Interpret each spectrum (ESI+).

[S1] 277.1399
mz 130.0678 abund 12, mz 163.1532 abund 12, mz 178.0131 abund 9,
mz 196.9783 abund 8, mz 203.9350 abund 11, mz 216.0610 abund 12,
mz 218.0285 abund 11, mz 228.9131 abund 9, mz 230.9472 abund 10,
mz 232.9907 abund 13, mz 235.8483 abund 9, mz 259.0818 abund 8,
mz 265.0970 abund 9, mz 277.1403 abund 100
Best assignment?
Composition C14H22NaO4+; not identified further. Another ion of the same compound would help confirm this. tR 4.9 min.

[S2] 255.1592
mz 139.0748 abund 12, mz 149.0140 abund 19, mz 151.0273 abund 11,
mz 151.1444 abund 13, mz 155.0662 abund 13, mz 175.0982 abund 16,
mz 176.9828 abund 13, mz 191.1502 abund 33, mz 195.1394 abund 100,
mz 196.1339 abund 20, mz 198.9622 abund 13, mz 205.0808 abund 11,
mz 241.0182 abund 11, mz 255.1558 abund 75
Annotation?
Composition C14H23O4+; not identified further. This scan alone may not settle the call. tR 4.9 min.

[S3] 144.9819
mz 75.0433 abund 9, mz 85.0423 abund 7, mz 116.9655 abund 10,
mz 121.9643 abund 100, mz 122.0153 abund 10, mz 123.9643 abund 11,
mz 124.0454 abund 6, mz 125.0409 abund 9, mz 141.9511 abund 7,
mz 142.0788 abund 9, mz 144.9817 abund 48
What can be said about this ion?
Likely inorganic or metal-containing ion. (p = 0.80). tR 7.3 min.

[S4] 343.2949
mz 109.1096 abund 5, mz 117.0611 abund 5, mz 163.0747 abund 5 C10H11O2+,
mz 179.1938 abund 6, mz 218.0504 abund 5, mz 226.2137 abund 25 C14H28NO+,
mz 240.2330 abund 100 C15H30NO+, mz 241.2331 abund 12, mz 271.1002 abund 4,
mz 282.0879 abund 4, mz 285.0890 abund 5, mz 313.2135 abund 7,
mz 317.8992 abund 5, mz 319.1151 abund 7
Annotation?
Tentative composition C19H39N2O3+. (p = 0.87). tR 15.0 min.

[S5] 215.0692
mz 84.9610 abund 9, mz 90.9035 abund 11, mz 95.0870 abund 7,
mz 113.9680 abund 7, mz 121.0290 abund 89 C7H5O2+, mz 122.0343 abund 11,
mz 123.0256 abund 7, mz 131.9293 abund 13, mz 140.9995 abund 15,
mz 144.0234 abund 10, mz 149.9406 abund 9, mz 183.0157 abund 8,
mz 192.9967 abund 14, mz 215.0692 abund 100 C13H11O3+ (precursor)
What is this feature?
Tentative composition C13H11O3+. This scan alone may not settle the call. (p = 0.85). tR 15.0 min.
Candidates for C13H10O3 [M+H]+, with the chance of each: Phenyl salicylate, O=C(Oc1ccccc1)c1ccccc1O 0.30 | 4,4'-Dihydroxybenzophenone, O=C(c1ccc(O)cc1)c1ccc(O)cc1 0.06 | Diphenyl carbonate, O=C(Oc1ccccc1)Oc1ccccc1 0.03 | not listed 0.61

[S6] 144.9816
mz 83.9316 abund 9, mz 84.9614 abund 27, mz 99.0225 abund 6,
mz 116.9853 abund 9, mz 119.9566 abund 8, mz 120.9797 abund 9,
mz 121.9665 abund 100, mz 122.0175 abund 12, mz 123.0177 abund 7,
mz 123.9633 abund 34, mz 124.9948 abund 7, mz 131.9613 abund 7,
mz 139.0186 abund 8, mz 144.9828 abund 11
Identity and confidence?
Tentative composition C5H2N2NaS+. The call may need more than this one scan. Much of the strong signal is not assigned to this ion. tR 15.0 min.

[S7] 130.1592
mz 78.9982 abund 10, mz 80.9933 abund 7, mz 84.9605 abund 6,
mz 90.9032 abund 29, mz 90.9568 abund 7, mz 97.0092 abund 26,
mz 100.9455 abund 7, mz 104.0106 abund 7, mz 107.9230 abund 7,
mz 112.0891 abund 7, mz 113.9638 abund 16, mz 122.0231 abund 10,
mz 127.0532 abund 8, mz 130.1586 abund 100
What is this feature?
Not annotated. tR 15.0 min.

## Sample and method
MS platform: maXis 4G
Sample metadata: run type: blank
Project: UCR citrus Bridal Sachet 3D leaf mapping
Keywords: citrus, orange, HLB, greening, leaf
MassIVE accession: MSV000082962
